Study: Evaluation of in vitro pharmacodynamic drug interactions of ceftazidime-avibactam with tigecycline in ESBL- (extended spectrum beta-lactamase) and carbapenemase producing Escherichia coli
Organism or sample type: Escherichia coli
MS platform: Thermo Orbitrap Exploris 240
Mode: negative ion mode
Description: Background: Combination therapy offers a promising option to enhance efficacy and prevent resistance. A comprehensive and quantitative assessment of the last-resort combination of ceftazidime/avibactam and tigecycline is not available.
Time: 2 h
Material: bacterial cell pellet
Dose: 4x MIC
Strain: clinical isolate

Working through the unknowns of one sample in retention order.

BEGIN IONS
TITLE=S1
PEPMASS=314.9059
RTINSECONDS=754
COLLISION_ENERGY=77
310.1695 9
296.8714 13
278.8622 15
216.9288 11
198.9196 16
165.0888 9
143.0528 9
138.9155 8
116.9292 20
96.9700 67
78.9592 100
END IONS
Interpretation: Likely inorganic or metal-containing ion.

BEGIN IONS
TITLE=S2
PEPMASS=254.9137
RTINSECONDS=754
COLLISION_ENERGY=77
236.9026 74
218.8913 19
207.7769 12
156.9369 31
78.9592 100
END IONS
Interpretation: Likely inorganic or metal-containing ion. The spectrum may be mixed.

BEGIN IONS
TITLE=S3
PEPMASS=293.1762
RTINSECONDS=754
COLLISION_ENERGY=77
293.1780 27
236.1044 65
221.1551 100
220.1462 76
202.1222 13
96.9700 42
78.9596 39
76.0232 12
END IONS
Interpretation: C17H25O4-; most likely C17H26O4 as [M-H]-. No structure assigned. This scan alone may not settle the call.
Annotated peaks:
220.1462: C14H20O2-•
221.1551: C14H21O2- (loss of C3H4O2)
293.1780: C17H25O4- (precursor)
Ranked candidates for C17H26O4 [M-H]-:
CC(C)(C)C1=CC(O)(CCC(=O)O)C=C(C(C)(C)C)C1=O: 0.15
(3,5-ditert-butyl-4-hydroxyphenyl) 3-hydroxypropanoate, CC(C)(C)c1cc(OC(=O)CCO)cc(C(C)(C)C)c1O: 0.04
ethyl 2,5-ditert-butyl-3,4-dihydroxybenzoate, CCOC(=O)c1cc(C(C)(C)C)c(O)c(O)c1C(C)(C)C: 0.03
none of these: 0.78

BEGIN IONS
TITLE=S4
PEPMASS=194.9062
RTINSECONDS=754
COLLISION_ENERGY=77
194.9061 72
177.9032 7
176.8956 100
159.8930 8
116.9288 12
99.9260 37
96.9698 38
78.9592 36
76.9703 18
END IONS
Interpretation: Likely inorganic or metal-containing ion.

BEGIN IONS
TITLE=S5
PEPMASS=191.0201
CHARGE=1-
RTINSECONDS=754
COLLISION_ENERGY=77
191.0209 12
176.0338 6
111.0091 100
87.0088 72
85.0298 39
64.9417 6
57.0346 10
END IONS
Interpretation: [M-H]- of C6H8O7; best candidate, uncertain: Citric acid, O=C(O)CC(O)(CC(=O)O)C(=O)O. Likely class: Carboxylic acids and derivatives.
Annotated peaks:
57.0346: C3H5O-
85.0298: C4H5O2-
87.0088: C3H3O3-
111.0091: C5H3O3- (loss of CH4O4)
191.0209: C6H7O7- (precursor)
Ranked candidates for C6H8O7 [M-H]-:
Citric acid, O=C(O)CC(O)(CC(=O)O)C(=O)O: 0.51
none of these: 0.49

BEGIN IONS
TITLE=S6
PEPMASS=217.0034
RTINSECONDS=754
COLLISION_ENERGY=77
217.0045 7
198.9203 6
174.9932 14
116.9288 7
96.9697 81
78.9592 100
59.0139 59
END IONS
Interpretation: Likely inorganic or metal-containing ion. This scan alone may not settle the call. The spectrum may be mixed.

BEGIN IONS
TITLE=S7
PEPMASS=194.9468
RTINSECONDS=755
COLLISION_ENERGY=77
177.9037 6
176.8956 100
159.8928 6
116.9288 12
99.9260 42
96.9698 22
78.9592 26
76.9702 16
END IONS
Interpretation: Likely inorganic or metal-containing ion. The spectrum may be mixed.

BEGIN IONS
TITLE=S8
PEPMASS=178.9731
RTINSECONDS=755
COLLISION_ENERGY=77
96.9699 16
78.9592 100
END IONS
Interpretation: Likely inorganic or metal-containing ion. The spectrum may be mixed.

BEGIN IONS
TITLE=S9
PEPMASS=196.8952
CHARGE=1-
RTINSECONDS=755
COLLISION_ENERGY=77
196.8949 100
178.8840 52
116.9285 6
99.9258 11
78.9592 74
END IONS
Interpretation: Likely inorganic or metal-containing ion.

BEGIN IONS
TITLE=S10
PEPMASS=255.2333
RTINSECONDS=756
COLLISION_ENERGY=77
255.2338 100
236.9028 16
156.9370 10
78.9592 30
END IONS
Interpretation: Ion formula probably C16H31O2-.

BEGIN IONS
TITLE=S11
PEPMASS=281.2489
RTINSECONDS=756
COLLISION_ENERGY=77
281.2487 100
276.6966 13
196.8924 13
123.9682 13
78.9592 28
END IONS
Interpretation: Ion formula C18H33O2-; adduct and structure open.

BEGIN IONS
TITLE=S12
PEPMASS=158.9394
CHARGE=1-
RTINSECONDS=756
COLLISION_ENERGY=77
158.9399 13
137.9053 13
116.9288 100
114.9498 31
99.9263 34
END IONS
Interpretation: Likely metal adduct ion.

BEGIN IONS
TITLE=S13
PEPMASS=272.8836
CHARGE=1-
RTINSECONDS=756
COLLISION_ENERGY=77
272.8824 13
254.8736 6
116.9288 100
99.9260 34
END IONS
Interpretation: Likely inorganic or metal-containing ion. This scan alone may not settle the call.

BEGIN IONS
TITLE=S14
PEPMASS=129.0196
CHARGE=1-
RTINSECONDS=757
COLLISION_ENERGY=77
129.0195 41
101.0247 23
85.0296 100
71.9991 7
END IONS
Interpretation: C5H5O4-; most likely C5H6O4 as [M-H]-. No structure assigned.
Annotated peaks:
85.0296: C4H5O2- (loss of CO2)
101.0247: C4H5O3- (loss of CO)
129.0195: C5H5O4- (precursor)
Ranked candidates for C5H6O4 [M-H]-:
3-(oxiran-2-yl)-3-oxopropanoic acid, O=C(O)CC(=O)C1CO1: 0.12
2-(4-oxooxetan-2-yl)acetic acid, O=C(O)CC1CC(=O)O1: 0.09
Itaconic acid, C=C(CC(=O)O)C(=O)O: 0.08
3-acetyloxirane-2-carboxylic acid, CC(=O)C1OC1C(=O)O: 0.04
none of these: 0.67

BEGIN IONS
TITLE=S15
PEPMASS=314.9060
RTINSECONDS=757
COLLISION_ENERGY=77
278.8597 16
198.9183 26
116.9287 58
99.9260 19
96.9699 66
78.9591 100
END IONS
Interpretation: Likely inorganic or metal-containing ion.

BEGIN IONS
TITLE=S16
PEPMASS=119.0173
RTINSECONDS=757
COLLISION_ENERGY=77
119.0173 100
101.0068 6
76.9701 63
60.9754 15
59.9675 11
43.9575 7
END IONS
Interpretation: Ion formula probably C4H7O2S-. Likely class: Sulfonyls.
Annotated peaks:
60.9754: CHOS- (loss of C3H6O)
76.9701: CHO2S- (loss of C3H6)
101.0068: C4H5OS- (loss of H2O)
119.0173: C4H7O2S- (precursor)

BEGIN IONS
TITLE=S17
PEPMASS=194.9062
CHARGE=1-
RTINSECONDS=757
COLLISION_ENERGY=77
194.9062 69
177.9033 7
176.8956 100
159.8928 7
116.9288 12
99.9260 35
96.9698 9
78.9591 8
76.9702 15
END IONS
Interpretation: Likely inorganic or metal-containing ion.

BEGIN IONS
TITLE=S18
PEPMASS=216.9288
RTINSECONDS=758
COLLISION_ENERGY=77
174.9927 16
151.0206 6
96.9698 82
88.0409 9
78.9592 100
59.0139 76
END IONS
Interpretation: Formula: undetermined. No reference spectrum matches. The spectrum may be mixed.

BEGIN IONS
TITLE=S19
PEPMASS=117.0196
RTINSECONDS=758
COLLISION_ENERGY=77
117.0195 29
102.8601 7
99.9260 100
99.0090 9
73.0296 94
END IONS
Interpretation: Ion formula C4H5O4-; adduct and structure open. The spectrum may be mixed.

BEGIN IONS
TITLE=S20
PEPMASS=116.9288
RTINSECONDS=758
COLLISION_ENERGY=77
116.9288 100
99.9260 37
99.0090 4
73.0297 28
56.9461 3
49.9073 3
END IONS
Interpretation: Formula: undetermined. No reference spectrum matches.

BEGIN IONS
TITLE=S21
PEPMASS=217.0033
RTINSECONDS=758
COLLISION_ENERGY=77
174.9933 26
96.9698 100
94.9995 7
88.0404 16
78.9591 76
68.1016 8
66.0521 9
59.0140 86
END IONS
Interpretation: Likely inorganic or metal-containing ion. This scan alone may not settle the call. The spectrum may be mixed.

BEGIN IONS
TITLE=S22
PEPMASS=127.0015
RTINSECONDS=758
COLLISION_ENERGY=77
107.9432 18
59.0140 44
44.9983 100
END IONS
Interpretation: Likely salt cluster ion: C3H4O4Na-.

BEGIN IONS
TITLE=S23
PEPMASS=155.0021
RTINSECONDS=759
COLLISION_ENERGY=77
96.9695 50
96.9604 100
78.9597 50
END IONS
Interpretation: Ion formula probably C3H7O5S-.

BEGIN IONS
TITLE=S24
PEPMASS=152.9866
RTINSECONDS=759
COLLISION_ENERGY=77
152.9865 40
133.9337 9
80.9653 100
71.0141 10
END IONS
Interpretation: C3H5O5S-; most likely C3H6O5S as [M-H]-. No structure assigned.
Annotated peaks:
71.0141: C3H3O2- (loss of H2O3S)
80.9653: HO3S- (loss of C3H4O2)
152.9865: C3H5O5S- (precursor)
Ranked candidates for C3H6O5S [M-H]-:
3-Sulfopropanoic acid, O=C(O)CCS(=O)(=O)O: 0.14
1,1-dihydroxyprop-2-ene-1-sulfonic acid, C=CC(O)(O)S(=O)(=O)O: 0.07
2-hydroxy-1-oxopropane-2-sulfonic acid, CC(O)(C=O)S(=O)(=O)O: 0.04
3-sulfolactaldehyde, O=CC(O)CS(=O)(=O)O: 0.03
none of these: 0.72

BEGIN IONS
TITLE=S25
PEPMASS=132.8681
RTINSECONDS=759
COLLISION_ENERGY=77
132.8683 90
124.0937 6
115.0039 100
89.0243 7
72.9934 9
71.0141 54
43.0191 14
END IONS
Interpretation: Formula: undetermined. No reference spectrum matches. The spectrum may be mixed.
